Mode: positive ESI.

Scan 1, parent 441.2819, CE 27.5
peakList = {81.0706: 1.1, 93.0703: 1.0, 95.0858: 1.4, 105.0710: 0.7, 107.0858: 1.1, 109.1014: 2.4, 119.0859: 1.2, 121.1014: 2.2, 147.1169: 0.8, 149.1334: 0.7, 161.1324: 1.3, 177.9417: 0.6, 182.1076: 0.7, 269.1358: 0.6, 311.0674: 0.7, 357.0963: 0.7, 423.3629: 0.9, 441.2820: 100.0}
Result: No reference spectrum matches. Ranked ion formulas (unconfirmed): C22H42NaO7+ (score 0.33, explains 63%). By mass alone: 161.1324 C12H17+, 147.1169 C11H15+, 121.1014 C9H13+, 119.0859 C9H11+, 109.1014 C8H13+, 107.0858 C8H11+, 95.0858 C7H11+, 93.0703 C7H9+, 81.0706 C6H9+.

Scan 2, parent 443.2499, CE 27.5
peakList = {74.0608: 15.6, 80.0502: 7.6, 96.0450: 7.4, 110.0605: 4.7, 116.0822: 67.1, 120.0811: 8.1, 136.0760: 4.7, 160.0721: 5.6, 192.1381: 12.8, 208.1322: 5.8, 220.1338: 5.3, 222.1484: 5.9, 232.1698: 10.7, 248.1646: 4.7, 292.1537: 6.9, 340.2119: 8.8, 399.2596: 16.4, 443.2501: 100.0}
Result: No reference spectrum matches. Ranked ion formulas (unconfirmed): C20H35N4O7+ (score 0.16, explains 90%). By mass alone: 136.0760 C8H10NO+, 120.0811 C8H10N+, 116.0822 C4H10N3O+, 110.0605 C6H8NO+, 96.0450 C5H6NO+, 80.0502 C5H6N+.

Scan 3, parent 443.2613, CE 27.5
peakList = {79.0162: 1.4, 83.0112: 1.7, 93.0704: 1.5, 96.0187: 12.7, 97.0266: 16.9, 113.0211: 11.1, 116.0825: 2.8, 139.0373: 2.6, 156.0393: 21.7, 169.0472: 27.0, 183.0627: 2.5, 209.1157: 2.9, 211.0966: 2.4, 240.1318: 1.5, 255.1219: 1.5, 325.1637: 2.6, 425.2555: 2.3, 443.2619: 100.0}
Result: Tentative composition C21H40NaO8+.
Peaks:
- 79.0162 C3H4NaO+
- 83.0112 C2H4NaO2+
- 93.0704 C7H9+
- 97.0266 C3H6NaO2+
- 113.0211 C3H6NaO3+
- 139.0373 C5H8NaO3+
- 169.0472 C6H10NaO4+
- 183.0627 C7H12NaO4+
- 209.1157 C10H18NaO3+
- 211.0966 C11H15O4+
- 325.1637 C15H26NaO6+
- 443.2619 C21H40NaO8+ (precursor)

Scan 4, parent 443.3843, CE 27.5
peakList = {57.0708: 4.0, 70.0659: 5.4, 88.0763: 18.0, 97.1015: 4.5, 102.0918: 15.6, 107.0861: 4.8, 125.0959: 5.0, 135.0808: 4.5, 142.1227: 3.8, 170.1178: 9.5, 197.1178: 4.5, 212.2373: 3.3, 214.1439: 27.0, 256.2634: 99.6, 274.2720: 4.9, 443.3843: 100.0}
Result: Tentative composition C25H51N2O4+.
Peaks:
- 57.0708 C4H9+
- 70.0659 C4H8N+
- 88.0763 C4H10NO+
- 97.1015 C7H13+
- 102.0918 C5H12NO+
- 107.0861 C8H11+
- 125.0959 C8H13O+
- 135.0808 C9H11O+
- 170.1178 C9H16NO2+
- 197.1178 C11H17O3+
- 214.1439 C11H20NO3+
- 256.2634 C16H34NO+
- 443.3843 C25H51N2O4+ (precursor)

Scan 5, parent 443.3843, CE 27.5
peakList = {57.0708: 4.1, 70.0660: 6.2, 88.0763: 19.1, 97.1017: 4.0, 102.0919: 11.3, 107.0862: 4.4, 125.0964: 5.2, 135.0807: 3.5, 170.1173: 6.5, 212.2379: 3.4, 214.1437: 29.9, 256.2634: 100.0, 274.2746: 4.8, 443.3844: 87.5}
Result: Tentative composition C25H51N2O4+.
Peaks:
- 57.0708 C4H9+
- 70.0660 C4H8N+
- 88.0763 C4H10NO+
- 97.1017 C7H13+
- 102.0919 C5H12NO+
- 107.0862 C8H11+
- 125.0964 C8H13O+
- 170.1173 C9H16NO2+
- 214.1437 C11H20NO3+
- 256.2634 C16H34NO+
- 274.2746 C16H36NO2+
- 443.3844 C25H51N2O4+ (precursor)

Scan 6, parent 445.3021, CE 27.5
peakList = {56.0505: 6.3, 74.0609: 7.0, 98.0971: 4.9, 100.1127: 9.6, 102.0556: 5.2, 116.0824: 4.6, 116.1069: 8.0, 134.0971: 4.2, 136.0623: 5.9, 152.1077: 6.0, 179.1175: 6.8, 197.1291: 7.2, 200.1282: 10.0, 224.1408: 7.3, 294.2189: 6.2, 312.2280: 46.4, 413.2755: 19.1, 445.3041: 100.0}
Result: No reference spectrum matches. Ranked ion formulas (unconfirmed): C21H41N4O6+ (score 0.50, explains 71%). Precursor loses CH4O to 413.2755. By mass alone: 152.1077 C9H14NO+, 136.0623 C5H6N5+, 134.0971 C9H12N+, 116.1069 C6H14NO+, 116.0824 C4H10N3O+, 102.0556 C4H8NO2+, 100.1127 C6H14N+, 98.0971 C6H12N+.

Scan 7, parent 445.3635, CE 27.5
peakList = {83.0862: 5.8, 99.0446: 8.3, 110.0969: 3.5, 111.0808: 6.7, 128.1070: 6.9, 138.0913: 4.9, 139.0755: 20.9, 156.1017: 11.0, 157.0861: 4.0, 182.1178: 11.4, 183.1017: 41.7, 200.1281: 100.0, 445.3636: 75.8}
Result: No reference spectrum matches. Ranked ion formulas (unconfirmed): C24H49N2O5+ (score 0.80, explains 96%). Under C24H49N2O5+: assigned ions: 200.1281 C10H18NO3+, 183.1017 C10H15O3+, 182.1178 C10H16NO2+, 157.0861 C8H13O3+, 156.1017 C8H14NO2+, 139.0755 C8H11O2+, 138.0913 C8H12NO+, 128.1070 C7H14NO+, 111.0808 C7H11O+, 99.0446 C5H7O2+, 83.0862 C6H11+.

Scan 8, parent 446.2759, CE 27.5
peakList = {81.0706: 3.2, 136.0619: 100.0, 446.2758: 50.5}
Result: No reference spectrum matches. Ranked ion formulas (unconfirmed): C23H36N5O4+ (score 0.31, explains 84%). By mass alone: 136.0619 C5H6N5+. Commonly read as 136.0619 (protonated adenine), though other structures fit.

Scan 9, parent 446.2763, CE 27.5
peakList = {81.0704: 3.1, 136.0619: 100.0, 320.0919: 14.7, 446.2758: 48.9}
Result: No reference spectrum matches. Ranked ion formulas (unconfirmed): C23H36N5O4+ (score 0.19, explains 73%). By mass alone: 136.0619 C5H6N5+. Commonly read as 136.0619 (protonated adenine), though other structures fit.

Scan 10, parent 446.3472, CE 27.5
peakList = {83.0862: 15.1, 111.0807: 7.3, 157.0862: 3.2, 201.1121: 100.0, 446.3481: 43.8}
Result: Tentative composition C24H48NO6+.
Peaks:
- 83.0862 C6H11+
- 111.0807 C7H11O+
- 201.1121 C10H17O4+
- 446.3481 C24H48NO6+ (precursor)

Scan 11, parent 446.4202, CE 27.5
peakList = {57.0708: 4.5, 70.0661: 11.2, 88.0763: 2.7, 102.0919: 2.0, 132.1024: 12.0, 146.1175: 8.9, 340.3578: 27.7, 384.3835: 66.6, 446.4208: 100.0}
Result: Tentatively CCCCCCCCCCCCCCCCCCN(CCOCCO)CCOCCO or a related isomer (C26H55NO4, [M+H]+). Likely class: Organonitrogen compounds.
Peaks:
- 57.0708 C4H9+
- 70.0661 C4H8N+
- 88.0763 C4H10NO+
- 132.1024 C6H14NO2+
- 146.1175 C7H16NO2+
- 340.3578 C22H46NO+
- 384.3835 C24H50NO2+ (loss of C2H6O2)
- 446.4208 C26H56NO4+ (precursor)
Chance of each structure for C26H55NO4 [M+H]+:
- CCCCCCCCCCCCCCCCCCN(CCOCCO)CCOCCO 0.64
- not listed 0.36

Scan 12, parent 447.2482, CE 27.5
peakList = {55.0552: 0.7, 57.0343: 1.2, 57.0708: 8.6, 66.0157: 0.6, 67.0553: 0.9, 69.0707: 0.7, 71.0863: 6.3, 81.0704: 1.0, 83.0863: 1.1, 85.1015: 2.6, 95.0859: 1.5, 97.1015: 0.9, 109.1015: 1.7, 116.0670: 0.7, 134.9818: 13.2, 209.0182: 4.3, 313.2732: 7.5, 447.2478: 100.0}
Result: Tentatively CCCCCCCCCCCCCCCC(=O)OCC(O)COP(=O)(O)OC or a related isomer (C20H41O7P, [M+Na]+). Likely class: Glycerophospholipids.
Peaks:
- 55.0552 C4H7+
- 57.0343 C3H5O+
- 57.0708 C4H9+
- 67.0553 C5H7+
- 69.0707 C5H9+
- 71.0863 C5H11+
- 81.0704 C6H9+
- 83.0863 C6H11+
- 85.1015 C6H13+
- 95.0859 C7H11+
- 97.1015 C7H13+
- 109.1015 C8H13+
- 134.9818 CH5NaO4P+
- 209.0182 C4H11NaO6P+
- 313.2732 C19H37O3+
- 447.2478 C20H41NaO7P+ (precursor)
Chance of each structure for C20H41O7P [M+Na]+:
- CCCCCCCCCCCCCCCC(=O)OCC(O)COP(=O)(O)OC 0.51
- CCCCCCCCCCCCCCCC(=O)OC(CO)COP(=O)(O)OC (in silico) 0.05
- not listed 0.44

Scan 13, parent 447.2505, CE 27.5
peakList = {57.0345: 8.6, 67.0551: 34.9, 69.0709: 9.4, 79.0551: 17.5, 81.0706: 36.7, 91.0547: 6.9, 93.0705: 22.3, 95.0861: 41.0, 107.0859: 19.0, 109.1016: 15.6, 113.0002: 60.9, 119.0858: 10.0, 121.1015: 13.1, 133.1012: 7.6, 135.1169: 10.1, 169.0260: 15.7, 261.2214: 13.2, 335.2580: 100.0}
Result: Likely formula C22H39O7P ([M+H]+, ion C22H40O7P+). Likely class: Glycerophospholipids.
Peaks:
- 57.0345 C3H5O+
- 67.0551 C5H7+
- 69.0709 C5H9+
- 79.0551 C6H7+
- 81.0706 C6H9+
- 91.0547 C7H7+
- 93.0705 C7H9+
- 95.0861 C7H11+
- 107.0859 C8H11+
- 109.1016 C8H13+
- 113.0002 CH6O4P+
- 119.0858 C9H11+
- 121.1015 C9H13+
- 133.1012 C10H13+
- 135.1169 C10H15+
- 169.0260 C4H10O5P+
- 261.2214 C18H29O+
- 335.2580 C21H35O3+
Chance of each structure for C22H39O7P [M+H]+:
- CCC=CCC=CCC=CCCCCCCCC(=O)OCC(O)COP(=O)(O)OC (in silico) 0.14
- CCC=CCC=CCC=CCCCCCCCC(=O)OC(CO)COP(=O)(O)OC (in silico) 0.04
- not listed 0.82

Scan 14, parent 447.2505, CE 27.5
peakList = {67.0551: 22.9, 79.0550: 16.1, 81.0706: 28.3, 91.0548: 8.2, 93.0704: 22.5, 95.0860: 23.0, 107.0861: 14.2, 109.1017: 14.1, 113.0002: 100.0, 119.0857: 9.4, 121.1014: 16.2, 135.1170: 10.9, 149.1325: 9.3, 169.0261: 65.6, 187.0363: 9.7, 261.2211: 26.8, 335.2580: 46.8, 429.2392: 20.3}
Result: Tentative composition C22H40O7P+.
Peaks:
- 67.0551 C5H7+
- 79.0550 C6H7+
- 81.0706 C6H9+
- 91.0548 C7H7+
- 93.0704 C7H9+
- 95.0860 C7H11+
- 107.0861 C8H11+
- 109.1017 C8H13+
- 113.0002 CH6O4P+
- 119.0857 C9H11+
- 121.1014 C9H13+
- 135.1170 C10H15+
- 149.1325 C11H17+
- 169.0261 C4H10O5P+
- 187.0363 C4H12O6P+
- 261.2211 C18H29O+
- 335.2580 C21H35O3+
- 429.2392 C22H38O6P+ (loss of H2O)
Chance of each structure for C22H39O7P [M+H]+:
- CCC=CCC=CCC=CCCCCCCCC(=O)OCC(O)COP(=O)(O)OC (in silico) 0.15
- not listed 0.85

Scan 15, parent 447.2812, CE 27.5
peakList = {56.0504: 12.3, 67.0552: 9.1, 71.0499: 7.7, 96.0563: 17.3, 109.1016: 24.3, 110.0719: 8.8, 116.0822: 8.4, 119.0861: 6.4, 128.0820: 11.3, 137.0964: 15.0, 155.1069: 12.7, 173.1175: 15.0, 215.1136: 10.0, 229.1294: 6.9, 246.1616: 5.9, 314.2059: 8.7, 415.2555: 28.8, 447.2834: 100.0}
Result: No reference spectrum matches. Ranked ion formulas (unconfirmed): C20H39N4O7+ (score 0.19, explains 77%). Precursor loses CH4O to 415.2555. By mass alone: 173.1175 C9H17O3+, 155.1069 C9H15O2+, 137.0964 C9H13O+, 128.0820 C5H10N3O+, 119.0861 C9H11+, 116.0822 C4H10N3O+, 110.0719 C5H8N3+, 109.1016 C8H13+. Commonly read as 110.0719 (histidine immonium), though other structures fit.

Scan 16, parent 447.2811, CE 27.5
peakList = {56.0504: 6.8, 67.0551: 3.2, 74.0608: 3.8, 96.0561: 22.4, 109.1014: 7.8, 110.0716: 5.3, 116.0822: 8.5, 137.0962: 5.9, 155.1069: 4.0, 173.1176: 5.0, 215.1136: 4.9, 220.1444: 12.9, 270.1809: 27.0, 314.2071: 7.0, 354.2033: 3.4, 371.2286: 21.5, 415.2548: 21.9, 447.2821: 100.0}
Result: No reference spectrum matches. Ranked ion formulas (unconfirmed): C20H39N4O7+ (score 0.23, explains 85%). Precursor loses CH4O to 415.2548. By mass alone: 173.1176 C9H17O3+, 155.1069 C9H15O2+, 137.0962 C9H13O+, 116.0822 C4H10N3O+, 110.0716 C5H8N3+, 109.1014 C8H13+, 96.0561 C4H6N3+. Commonly read as 110.0716 (histidine immonium), though other structures fit.

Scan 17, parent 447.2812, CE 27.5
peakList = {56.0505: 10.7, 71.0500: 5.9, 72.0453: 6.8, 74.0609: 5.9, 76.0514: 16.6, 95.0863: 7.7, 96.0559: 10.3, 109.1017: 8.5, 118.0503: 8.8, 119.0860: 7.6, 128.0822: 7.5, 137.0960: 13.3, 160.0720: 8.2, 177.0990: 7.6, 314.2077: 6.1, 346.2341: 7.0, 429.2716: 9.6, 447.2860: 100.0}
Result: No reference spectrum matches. Formula: undetermined. Precursor loses H2O to 429.2716. By mass alone: 137.0960 C9H13O+, 128.0822 C5H10N3O+, 119.0860 C9H11+, 118.0503 C4H8NO3+, 109.1017 C8H13+, 96.0559 C4H6N3+.

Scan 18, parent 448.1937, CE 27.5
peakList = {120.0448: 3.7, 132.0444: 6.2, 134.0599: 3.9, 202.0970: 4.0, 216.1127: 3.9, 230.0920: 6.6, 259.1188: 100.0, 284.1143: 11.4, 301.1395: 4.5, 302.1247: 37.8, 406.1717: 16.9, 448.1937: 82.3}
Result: [M+H]+ of C19H25N7O6; best candidate, uncertain: NC1=NC2NCC(CNc3ccc(C(=O)NC(CCC(=O)O)C(=O)O)cc3)NC2C(=O)N1. Likely class: Carboxylic acids and derivatives.
Peaks:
- 132.0444 C8H6NO+
- 202.0970 C11H12N3O+
- 230.0920 C12H12N3O2+
- 301.1395 C13H21N2O6+
- 302.1247 C14H16N5O3+
- 406.1717 C18H24N5O6+ (loss of CH2N2)
- 448.1937 C19H26N7O6+ (precursor)
Chance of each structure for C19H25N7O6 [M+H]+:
- NC1=NC2NCC(CNc3ccc(C(=O)NC(CCC(=O)O)C(=O)O)cc3)NC2C(=O)N1 0.60
- not listed 0.40

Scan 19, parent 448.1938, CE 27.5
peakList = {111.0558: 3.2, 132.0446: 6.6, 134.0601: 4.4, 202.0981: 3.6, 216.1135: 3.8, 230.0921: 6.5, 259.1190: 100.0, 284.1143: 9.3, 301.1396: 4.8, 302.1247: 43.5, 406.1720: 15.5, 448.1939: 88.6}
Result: [M+H]+ of C19H25N7O6; best candidate, uncertain: NC1=NC2NCC(CNc3ccc(C(=O)NC(CCC(=O)O)C(=O)O)cc3)NC2C(=O)N1.
Peaks:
- 132.0446 C8H6NO+
- 134.0601 C8H8NO+
- 230.0921 C12H12N3O2+
- 301.1396 C13H21N2O6+
- 302.1247 C14H16N5O3+
- 406.1720 C18H24N5O6+ (loss of CH2N2)
- 448.1939 C19H26N7O6+ (precursor)
Chance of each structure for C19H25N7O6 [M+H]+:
- NC1=NC2NCC(CNc3ccc(C(=O)NC(CCC(=O)O)C(=O)O)cc3)NC2C(=O)N1 0.60
- not listed 0.40

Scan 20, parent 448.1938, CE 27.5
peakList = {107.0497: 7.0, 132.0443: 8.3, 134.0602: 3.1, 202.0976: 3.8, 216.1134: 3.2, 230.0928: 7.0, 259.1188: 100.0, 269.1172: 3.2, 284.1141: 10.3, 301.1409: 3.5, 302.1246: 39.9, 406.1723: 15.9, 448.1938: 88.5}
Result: [M+H]+ of C19H25N7O6; best candidate, uncertain: NC1=NC2NCC(CNc3ccc(C(=O)NC(CCC(=O)O)C(=O)O)cc3)NC2C(=O)N1.
Peaks:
- 107.0497 C7H7O+
- 132.0443 C8H6NO+
- 230.0928 C12H12N3O2+
- 302.1246 C14H16N5O3+
- 406.1723 C18H24N5O6+ (loss of CH2N2)
- 448.1938 C19H26N7O6+ (precursor)
Chance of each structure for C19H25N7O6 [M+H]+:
- NC1=NC2NCC(CNc3ccc(C(=O)NC(CCC(=O)O)C(=O)O)cc3)NC2C(=O)N1 0.60
- not listed 0.40

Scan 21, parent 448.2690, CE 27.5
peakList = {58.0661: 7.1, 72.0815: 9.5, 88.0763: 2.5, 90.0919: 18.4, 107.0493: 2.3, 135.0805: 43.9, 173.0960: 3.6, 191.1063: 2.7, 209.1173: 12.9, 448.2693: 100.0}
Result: Tentative composition C25H38NO6+.
Peaks:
- 58.0661 C3H8N+
- 72.0815 C4H10N+
- 88.0763 C4H10NO+
- 90.0919 C4H12NO+
- 107.0493 C7H7O+
- 135.0805 C9H11O+
- 173.0960 C12H13O+
- 191.1063 C12H15O2+
- 209.1173 C12H17O3+
- 448.2693 C25H38NO6+ (precursor)
Chance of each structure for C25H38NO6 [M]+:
- CC(C)(c1ccc(OCC(O)CO)cc1)c1ccc(OCC(O)C[N+](C)(C)CCO)cc1 (in silico) 0.17
- not listed 0.83

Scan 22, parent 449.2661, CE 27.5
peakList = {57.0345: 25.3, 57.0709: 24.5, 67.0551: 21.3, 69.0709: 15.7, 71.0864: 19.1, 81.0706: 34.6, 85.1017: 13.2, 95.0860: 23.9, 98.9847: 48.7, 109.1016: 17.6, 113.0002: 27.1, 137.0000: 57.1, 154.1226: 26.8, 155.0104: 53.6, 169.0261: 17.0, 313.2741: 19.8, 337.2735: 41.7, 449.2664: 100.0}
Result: Likely formula C22H41O7P ([M+H]+, ion C22H42O7P+).
Peaks:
- 57.0345 C3H5O+
- 57.0709 C4H9+
- 67.0551 C5H7+
- 69.0709 C5H9+
- 71.0864 C5H11+
- 81.0706 C6H9+
- 85.1017 C6H13+
- 95.0860 C7H11+
- 98.9847 H4O4P+
- 109.1016 C8H13+
- 113.0002 CH6O4P+
- 137.0000 C3H6O4P+
- 155.0104 C3H8O5P+
- 169.0261 C4H10O5P+
- 313.2741 C19H37O3+
- 337.2735 C21H37O3+
- 449.2664 C22H42O7P+ (precursor)
Chance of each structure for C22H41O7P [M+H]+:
- CCCCCC=CCC=CCCCCCCCC(=O)OCC(O)COP(=O)(O)OC 0.50
- CCCCCC=CCC=CCCCCCCCC(=O)OC(CO)COP(=O)(O)OC (in silico) 0.04
- not listed 0.46

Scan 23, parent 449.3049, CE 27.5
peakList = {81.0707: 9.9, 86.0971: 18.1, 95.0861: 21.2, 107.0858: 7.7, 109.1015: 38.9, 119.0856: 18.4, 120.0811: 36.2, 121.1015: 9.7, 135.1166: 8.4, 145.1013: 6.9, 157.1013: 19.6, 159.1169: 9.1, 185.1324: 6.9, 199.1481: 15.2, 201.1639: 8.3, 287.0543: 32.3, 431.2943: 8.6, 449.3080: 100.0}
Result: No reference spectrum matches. Formula: undetermined. Precursor loses H2O to 431.2943. By mass alone: 159.1169 C12H15+, 157.1013 C12H13+, 145.1013 C11H13+, 135.1166 C10H15+, 121.1015 C9H13+, 120.0811 C8H10N+, 119.0856 C9H11+, 109.1015 C8H13+, 107.0858 C8H11+, 95.0861 C7H11+, 86.0971 C5H12N+. Commonly read as 120.0811 (phenylalanine immonium), 86.0971 (leucine or isoleucine immonium), though other structures fit.

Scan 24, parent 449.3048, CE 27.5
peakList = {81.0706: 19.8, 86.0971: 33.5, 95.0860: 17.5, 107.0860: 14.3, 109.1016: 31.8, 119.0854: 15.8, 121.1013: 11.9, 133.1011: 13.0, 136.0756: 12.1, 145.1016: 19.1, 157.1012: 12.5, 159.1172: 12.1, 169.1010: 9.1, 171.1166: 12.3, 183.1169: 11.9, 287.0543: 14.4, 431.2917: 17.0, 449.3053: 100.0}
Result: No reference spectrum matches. Formula: undetermined. By mass alone: 171.1166 C13H15+, 169.1010 C13H13+, 159.1172 C12H15+, 157.1012 C12H13+, 145.1016 C11H13+, 136.0756 C8H10NO+, 133.1011 C10H13+, 121.1013 C9H13+, 119.0854 C9H11+, 109.1016 C8H13+, 107.0860 C8H11+, 95.0860 C7H11+, 86.0971 C5H12N+, 81.0706 C6H9+. Commonly read as 136.0756 (tyrosine immonium), 86.0971 (leucine or isoleucine immonium), though other structures fit.

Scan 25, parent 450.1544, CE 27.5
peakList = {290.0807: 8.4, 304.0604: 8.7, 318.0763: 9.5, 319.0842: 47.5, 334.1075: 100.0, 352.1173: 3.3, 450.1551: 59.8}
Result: Likely formula C25H23NO7 ([M+H]+, ion C25H24NO7+).
Peaks:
- 290.0807 C18H12NO3+
- 304.0604 C18H10NO4+
- 318.0763 C19H12NO4+
- 319.0842 C19H13NO4+•
- 334.1075 C20H16NO4+
- 450.1551 C25H24NO7+ (precursor)

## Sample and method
Study organism: Astragalus membranaceus
MS platform: Q Exactive
Dataset: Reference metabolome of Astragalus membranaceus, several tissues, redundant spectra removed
